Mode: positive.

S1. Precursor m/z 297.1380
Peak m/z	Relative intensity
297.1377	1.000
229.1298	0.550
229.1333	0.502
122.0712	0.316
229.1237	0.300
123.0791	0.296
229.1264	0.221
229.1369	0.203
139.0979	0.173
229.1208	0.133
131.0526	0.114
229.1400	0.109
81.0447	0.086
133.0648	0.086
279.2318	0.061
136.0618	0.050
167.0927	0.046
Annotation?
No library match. Formula: undetermined. Small ions: 167.0927 C7H11N4O+, 139.0979 C6H11N4+, 122.0712 C6H8N3+, 81.0447 C4H5N2+. Energy setting: 30.

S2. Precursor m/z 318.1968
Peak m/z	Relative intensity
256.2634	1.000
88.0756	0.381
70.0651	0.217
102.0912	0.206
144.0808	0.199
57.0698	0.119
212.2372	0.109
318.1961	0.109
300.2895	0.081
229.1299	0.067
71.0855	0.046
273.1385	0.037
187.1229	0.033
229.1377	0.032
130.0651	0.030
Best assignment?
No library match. Formula: undetermined. Small ions: 144.0808 C10H10N+, 102.0912 C5H12NO+, 88.0756 C4H10NO+, 70.0651 C4H8N+, 57.0698 C4H9+. Possible markers: 70.0651 (proline immonium). Energy setting: 30.

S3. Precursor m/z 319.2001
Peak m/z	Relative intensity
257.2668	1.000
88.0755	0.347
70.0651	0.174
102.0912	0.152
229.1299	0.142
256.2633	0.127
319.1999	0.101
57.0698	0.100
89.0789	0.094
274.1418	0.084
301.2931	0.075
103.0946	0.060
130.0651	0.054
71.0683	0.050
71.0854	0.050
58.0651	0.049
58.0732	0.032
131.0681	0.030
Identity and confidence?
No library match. Formula: undetermined. Small ions: 130.0651 C9H8N+, 102.0912 C5H12NO+, 88.0755 C4H10NO+, 70.0651 C4H8N+, 57.0698 C4H9+. Possible markers: 70.0651 (proline immonium). Energy setting: 30.

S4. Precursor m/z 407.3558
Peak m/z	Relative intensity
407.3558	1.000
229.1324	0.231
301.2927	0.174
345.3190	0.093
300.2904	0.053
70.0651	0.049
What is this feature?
Ion formula C22H48NO5+; adduct and structure open. The selected precursor is its M+1 isotope peak. Energy setting: 30.

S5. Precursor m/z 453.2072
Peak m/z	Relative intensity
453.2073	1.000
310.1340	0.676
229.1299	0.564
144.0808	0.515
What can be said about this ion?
Fragments: 310.1340 C21H16N3+, 144.0808 C10H10N+. [M]+ of C31H25N4; best candidate, uncertain: c1ccc2c(CC[n+]3cc(-c4c[nH]c5ccccc45)cc(-c4c[nH]c5ccccc45)c3)c[nH]c2c1. Estimated probability 0.56. Energy setting: 30.
Candidates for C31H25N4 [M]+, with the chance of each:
- c1ccc2c(CC[n+]3cc(-c4c[nH]c5ccccc45)cc(-c4c[nH]c5ccccc45)c3)c[nH]c2c1 0.56
- not listed 0.44

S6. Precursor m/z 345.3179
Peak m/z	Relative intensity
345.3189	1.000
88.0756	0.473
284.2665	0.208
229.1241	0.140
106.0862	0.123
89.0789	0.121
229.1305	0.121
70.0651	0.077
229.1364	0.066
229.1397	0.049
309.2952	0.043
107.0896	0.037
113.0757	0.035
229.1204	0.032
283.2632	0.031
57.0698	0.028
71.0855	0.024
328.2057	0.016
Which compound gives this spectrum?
Best ion formula, uncertain: C20H42NO3+. The selected precursor is its M+1 isotope peak. Energy setting: 30.

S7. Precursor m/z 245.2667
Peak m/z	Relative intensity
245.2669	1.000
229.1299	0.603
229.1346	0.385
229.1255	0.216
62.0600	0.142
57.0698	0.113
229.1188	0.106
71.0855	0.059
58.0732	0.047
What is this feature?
Ion formula C15H34NO+; adduct and structure open. The selected precursor is its M+1 isotope peak. Energy setting: 30.

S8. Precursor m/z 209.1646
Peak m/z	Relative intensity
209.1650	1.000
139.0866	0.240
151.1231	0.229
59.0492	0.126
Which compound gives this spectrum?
C12H21N2O+; most likely C12H20N2O as [M+H]+. No structure assigned. Estimated probability 0.89. Energy setting: 30.

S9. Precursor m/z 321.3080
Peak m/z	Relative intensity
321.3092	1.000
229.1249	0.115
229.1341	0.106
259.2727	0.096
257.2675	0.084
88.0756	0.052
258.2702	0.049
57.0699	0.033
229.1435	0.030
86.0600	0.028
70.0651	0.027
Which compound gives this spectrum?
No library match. Formula: undetermined. Small ions: 88.0756 C4H10NO+, 86.0600 C4H8NO+, 70.0651 C4H8N+, 57.0699 C4H9+. Possible markers: 70.0651 (proline immonium). Energy setting: 30.

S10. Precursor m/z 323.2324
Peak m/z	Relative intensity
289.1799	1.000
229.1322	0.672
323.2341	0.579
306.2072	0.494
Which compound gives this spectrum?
Best ion formula, uncertain: C18H31N2O3+. Another ion of the same compound would help confirm this. Much of the strong signal is not assigned to this ion. Energy setting: 30.

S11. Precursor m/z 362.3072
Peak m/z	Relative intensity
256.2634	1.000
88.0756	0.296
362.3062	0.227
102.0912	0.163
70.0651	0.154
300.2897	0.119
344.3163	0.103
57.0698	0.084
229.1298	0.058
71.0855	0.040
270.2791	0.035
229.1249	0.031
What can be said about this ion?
Assigned ions: 256.2634 C16H34NO+, 102.0912 C5H12NO+, 88.0756 C4H10NO+, 71.0855 C5H11+, 70.0651 C4H8N+, 57.0698 C4H9+. Best ion formula, uncertain: C23H40NO2+. Estimated probability 0.64. Energy setting: 30.

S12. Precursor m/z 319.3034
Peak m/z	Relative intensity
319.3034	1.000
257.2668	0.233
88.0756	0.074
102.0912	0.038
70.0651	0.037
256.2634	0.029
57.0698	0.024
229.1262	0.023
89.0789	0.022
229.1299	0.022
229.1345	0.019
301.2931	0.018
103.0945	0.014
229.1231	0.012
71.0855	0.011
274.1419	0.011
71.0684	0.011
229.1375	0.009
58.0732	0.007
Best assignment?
Best ion formula, uncertain: C18H40NO3+. The selected precursor is its M+1 isotope peak. Energy setting: 30.

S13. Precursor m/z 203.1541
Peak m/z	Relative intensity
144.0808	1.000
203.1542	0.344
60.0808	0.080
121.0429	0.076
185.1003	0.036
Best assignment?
C13H19N2+; most likely C13H18N2 as [M+H]+. No structure assigned. Estimated probability 0.89. Energy setting: 30.
Candidates, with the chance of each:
- N,N,N-trimethyltryptamine, C[N+](C)(C)CCc1c[nH]c2ccccc12 as [M]+ 0.13
- N-[1-(1H-indol-3-yl)ethyl]propan-2-amine, CC(C)NC(C)c1c[nH]c2ccccc12 as [M+H]+ 0.04
- not listed 0.83

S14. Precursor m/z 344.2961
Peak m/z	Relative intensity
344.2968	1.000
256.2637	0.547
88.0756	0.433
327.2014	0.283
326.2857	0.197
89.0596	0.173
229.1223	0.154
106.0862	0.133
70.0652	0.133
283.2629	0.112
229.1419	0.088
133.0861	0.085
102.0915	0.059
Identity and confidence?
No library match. Formula: undetermined. Losses from the precursor: H2O to 326.2857. Small ions: 133.0861 C6H13O3+, 106.0862 C4H12NO2+, 89.0596 C4H9O2+, 88.0756 C4H10NO+, 70.0652 C4H8N+. Possible markers: 133.0861 (polyethylene glycol unit), 89.0596 (polyethylene glycol unit), 70.0652 (proline immonium). Energy setting: 30.

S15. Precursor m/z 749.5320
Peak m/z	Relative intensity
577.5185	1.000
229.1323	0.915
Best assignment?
Best ion formula, uncertain: C40H78O10P+. Energy setting: 30.

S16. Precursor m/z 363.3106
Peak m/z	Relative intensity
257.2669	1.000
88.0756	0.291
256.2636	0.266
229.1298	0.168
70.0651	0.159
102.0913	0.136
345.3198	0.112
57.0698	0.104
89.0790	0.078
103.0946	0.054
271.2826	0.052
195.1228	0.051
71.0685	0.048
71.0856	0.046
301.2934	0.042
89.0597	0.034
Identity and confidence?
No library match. Formula: undetermined. Small ions: 102.0913 C5H12NO+, 88.0756 C4H10NO+, 70.0651 C4H8N+, 57.0698 C4H9+. Possible markers: 70.0651 (proline immonium). Energy setting: 30.

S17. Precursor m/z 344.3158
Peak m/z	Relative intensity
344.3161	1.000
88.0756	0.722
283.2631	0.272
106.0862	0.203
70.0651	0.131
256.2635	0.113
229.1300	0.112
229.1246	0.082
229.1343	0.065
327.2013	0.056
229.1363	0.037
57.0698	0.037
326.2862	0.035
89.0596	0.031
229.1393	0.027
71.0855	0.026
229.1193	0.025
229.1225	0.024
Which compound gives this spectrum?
Fragments: 283.2631 C18H35O2+, 88.0756 C4H10NO+. Tentatively N,N-bis(2-hydroxyethyl)hexadecanamide, CCCCCCCCCCCCCCCC(=O)N(CCO)CCO or a related isomer (C20H41NO3, [M+H]+). Estimated probability 0.61. Energy setting: 30.
Candidates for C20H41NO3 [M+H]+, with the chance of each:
- N,N-bis(2-hydroxyethyl)hexadecanamide, CCCCCCCCCCCCCCCC(=O)N(CCO)CCO 0.61
- 2-(2-hydroxyethylamino)ethyl hexadecanoate, CCCCCCCCCCCCCCCC(=O)OCCNCCO (in silico) 0.04
- not listed 0.35

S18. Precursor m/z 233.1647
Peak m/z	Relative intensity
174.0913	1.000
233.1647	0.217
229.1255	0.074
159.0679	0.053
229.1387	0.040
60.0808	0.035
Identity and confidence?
C14H21N2O+; most likely C14H21N2O as [M]+. No structure assigned. Likely class: Indoles and derivatives. Estimated probability 0.70. Energy setting: 30.
Candidates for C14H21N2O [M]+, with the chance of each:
- 2-(5-methoxy-1H-indol-3-yl)ethyl-trimethylazanium, COc1ccc2[nH]cc(CC[N+](C)(C)C)c2c1 0.48
- not listed 0.52

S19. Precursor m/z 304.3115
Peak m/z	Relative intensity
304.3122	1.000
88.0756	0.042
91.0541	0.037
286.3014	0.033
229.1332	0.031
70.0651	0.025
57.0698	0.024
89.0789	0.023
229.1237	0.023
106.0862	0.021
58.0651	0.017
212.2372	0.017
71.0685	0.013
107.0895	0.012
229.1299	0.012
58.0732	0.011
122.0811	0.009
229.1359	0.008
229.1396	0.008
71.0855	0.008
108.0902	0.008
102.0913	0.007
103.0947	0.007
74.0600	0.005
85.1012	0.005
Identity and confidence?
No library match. Formula: undetermined. Losses from the precursor: H2O to 286.3014. Small ions: 91.0541 C7H7+, 88.0756 C4H10NO+, 70.0651 C4H8N+, 58.0651 C3H8N+, 57.0698 C4H9+. Possible markers: 91.0541 (benzyl or tropylium), 70.0651 (proline immonium). Energy setting: 30.
